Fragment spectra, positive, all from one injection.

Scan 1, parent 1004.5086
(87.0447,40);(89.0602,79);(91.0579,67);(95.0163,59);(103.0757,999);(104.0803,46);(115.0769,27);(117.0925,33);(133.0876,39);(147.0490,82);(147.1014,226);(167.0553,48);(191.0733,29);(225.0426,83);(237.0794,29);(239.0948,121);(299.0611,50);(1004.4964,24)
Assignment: Fragments with one fitting formula: 103.0757 C5H11O2+, 89.0602 C4H9O2+. No confident formula. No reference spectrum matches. Observed at 606 s.

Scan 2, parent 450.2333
(83.0496,43) C5H7O+;(111.0442,114) C6H7O2+;(127.0755,31);(129.0545,32);(155.0701,999);(156.0735,101);(173.0807,223) C8H13O4+;(174.0844,21);(217.1067,187) C10H17O5+;(218.1100,23);(261.1324,29);(345.1541,22);(389.1797,106) C18H29O9+ (loss of C2H7NO);(390.1826,29);(433.2062,802) C20H33O10+ (loss of NH3);(434.2094,215);(435.2116,33)
Assignment: Likely 1,4,7,14,17,20-hexaoxacyclohexacosane-8,13,21,26-tetrone, O=C1CCCCC(=O)OCCOCCOC(=O)CCCCC(=O)OCCOCCO1 (C20H32O10, [M+NH4]+). Likely class: Carboxylic acids and derivatives. Observed at 608 s.
Chance of each structure for C20H32O10 [M+NH4]+: 1,4,7,14,17,20-hexaoxacyclohexacosane-8,13,21,26-tetrone, O=C1CCCCC(=O)OCCOCCOC(=O)CCCCC(=O)OCCOCCO1, p=0.74; none of these, p=0.26

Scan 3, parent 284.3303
(99.0807,32);(102.1281,25) C6H16N+;(110.0728,14);(122.0725,7);(134.0723,6);(136.0883,13);(149.0831,9);(161.0836,7);(163.0997,7);(172.2081,13);(177.1153,7);(186.2215,227) C12H28N+ (loss of C7H14);(187.2254,40);(202.1121,16);(233.9039,17);(243.1389,13);(261.8988,14);(284.3304,999) C19H42N+ precursor
Assignment: Best ion formula, uncertain: C19H42N+. A better scan would help confirm this. Observed at 612 s.

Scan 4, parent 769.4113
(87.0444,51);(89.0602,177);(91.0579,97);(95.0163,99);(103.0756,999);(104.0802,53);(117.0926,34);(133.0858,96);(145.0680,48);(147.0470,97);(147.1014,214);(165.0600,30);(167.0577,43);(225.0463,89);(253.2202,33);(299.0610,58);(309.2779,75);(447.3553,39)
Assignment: Fragments with one fitting formula: 103.0756 C5H11O2+, 89.0602 C4H9O2+, 87.0444 C4H7O2+. No confident formula. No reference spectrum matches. Observed at 613 s.

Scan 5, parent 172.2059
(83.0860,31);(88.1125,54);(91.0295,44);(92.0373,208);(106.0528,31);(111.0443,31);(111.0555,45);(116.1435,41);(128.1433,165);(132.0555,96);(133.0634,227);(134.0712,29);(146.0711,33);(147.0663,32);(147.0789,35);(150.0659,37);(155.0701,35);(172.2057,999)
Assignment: Best ion formula, uncertain: C11H26N+. This spectrum alone may not be enough to confirm it. Observed at 615 s.

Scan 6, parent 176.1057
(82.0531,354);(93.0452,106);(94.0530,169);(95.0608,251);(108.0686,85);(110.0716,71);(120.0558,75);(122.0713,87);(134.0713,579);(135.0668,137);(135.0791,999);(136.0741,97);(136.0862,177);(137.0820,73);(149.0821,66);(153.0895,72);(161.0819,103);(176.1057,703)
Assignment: Fragments with one fitting formula: 134.0713 C7H8N3+, 122.0713 C6H8N3+, 120.0558 C6H6N3+. No confident formula. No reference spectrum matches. Observed at 625 s.

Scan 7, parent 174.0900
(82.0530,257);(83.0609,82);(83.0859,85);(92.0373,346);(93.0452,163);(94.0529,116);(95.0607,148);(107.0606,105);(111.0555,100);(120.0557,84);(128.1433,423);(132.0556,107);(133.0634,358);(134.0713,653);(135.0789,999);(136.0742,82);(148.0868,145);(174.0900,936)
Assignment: Fragments with one fitting formula: 134.0713 C7H8N3+, 132.0556 C7H6N3+, 120.0557 C6H6N3+, 107.0606 C6H7N2+, 83.0859 C6H11+. No confident formula. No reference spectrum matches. Observed at 631 s.

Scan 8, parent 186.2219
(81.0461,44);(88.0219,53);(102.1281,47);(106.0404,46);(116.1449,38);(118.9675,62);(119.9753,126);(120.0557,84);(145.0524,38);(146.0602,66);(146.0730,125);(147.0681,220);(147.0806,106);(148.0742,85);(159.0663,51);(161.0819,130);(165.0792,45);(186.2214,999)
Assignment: Best ion formula, uncertain: C12H28N+. Possibly formed in the source. Observed at 632 s.

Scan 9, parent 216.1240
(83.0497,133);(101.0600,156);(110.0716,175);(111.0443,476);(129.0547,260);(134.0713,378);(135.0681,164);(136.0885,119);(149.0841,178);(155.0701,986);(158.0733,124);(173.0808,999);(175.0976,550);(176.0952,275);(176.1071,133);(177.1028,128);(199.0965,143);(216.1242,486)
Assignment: Best ion formula, uncertain: C11H14N5+. Another ion of the same compound would help confirm this. Observed at 634 s.

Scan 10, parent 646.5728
(81.0708,97) C6H9+;(95.0867,136) C7H11+;(103.0758,699) C5H11O2+;(147.1052,113);(147.1187,336);(189.1652,92);(200.2402,811);(235.0548,148);(269.2519,114);(281.2473,92) C18H33O2+;(283.2689,80);(291.1158,205);(309.2784,999) C20H37O2+;(310.2866,308);(347.1826,300);(441.3010,309);(488.3936,81);(512.7660,82)
Assignment: Best ion formula, uncertain: C41H76NO4+. Observed at 634 s.

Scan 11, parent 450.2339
(83.0496,37);(111.0442,116) C6H7O2+;(127.0754,31);(129.0546,42) C6H9O3+;(155.0701,999);(156.0735,106);(173.0807,243) C8H13O4+;(199.0959,23);(217.1067,175) C10H17O5+;(218.1100,21);(261.1332,29);(345.1516,23);(389.1797,106) C18H29O9+ (loss of C2H7NO);(390.1831,22);(433.2061,776) C20H33O10+ (loss of NH3);(434.2095,234);(435.2130,27)
Assignment: Likely 1,4,7,14,17,20-hexaoxacyclohexacosane-8,13,21,26-tetrone, O=C1CCCCC(=O)OCCOCCOC(=O)CCCCC(=O)OCCOCCO1 (C20H32O10, [M+NH4]+). Likely class: Carboxylic acids and derivatives. Observed at 637 s.
Chance of each structure for C20H32O10 [M+NH4]+: 1,4,7,14,17,20-hexaoxacyclohexacosane-8,13,21,26-tetrone, O=C1CCCCC(=O)OCCOCCOC(=O)CCCCC(=O)OCCOCCO1, p=0.74; none of these, p=0.26

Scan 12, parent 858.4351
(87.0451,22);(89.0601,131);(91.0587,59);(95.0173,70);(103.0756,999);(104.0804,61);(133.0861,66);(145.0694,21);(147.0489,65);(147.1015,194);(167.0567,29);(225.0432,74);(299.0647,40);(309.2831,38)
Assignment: Fragments with one fitting formula: 103.0756 C5H11O2+, 89.0601 C4H9O2+. No confident formula. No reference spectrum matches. Observed at 637 s.

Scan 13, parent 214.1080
(99.0808,227);(116.1435,276);(120.0557,136) C6H6N3+ (loss of C5H6N2);(122.0728,133);(132.0555,314) C7H6N3+ (loss of C4H6N2);(133.0650,182);(134.0712,339) C7H8N3+ (loss of C4H4N2);(146.0710,253) C8H8N3+ (loss of C3H4N2);(147.0681,214);(149.0840,141);(161.0821,145) C8H9N4+ (loss of C3H3N);(173.0819,999) C9H9N4+ (loss of C2H3N);(174.0787,276);(174.0919,572);(175.0981,219);(187.0979,192) C10H11N4+ (loss of HCN);(188.0956,207);(214.1085,702) C11H12N5+ precursor
Assignment: Best ion formula, uncertain: C11H12N5+. This spectrum alone may not be enough to confirm it. Observed at 640 s.

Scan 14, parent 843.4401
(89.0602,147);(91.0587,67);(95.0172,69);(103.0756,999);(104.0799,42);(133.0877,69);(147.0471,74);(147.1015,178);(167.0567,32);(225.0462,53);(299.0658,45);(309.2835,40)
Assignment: Fragments with one fitting formula: 103.0756 C5H11O2+, 89.0602 C4H9O2+. No confident formula. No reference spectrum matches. Observed at 642 s.

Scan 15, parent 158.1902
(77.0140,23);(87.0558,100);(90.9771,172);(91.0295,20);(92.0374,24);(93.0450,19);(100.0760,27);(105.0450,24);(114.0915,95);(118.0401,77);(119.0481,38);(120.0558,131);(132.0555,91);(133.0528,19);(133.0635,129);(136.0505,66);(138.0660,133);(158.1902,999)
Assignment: Reads as inorganic or metal-containing ion. A better scan would help confirm this. Observed at 644 s.

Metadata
Source: Homo sapiens
Instrument: Q Exactive
Preparation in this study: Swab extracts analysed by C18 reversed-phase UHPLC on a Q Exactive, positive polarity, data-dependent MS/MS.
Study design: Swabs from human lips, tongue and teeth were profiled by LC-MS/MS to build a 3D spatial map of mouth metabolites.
Material: mouth swab
Method: C18 RP-UHPLC, Q Exactive, positive mode
Project: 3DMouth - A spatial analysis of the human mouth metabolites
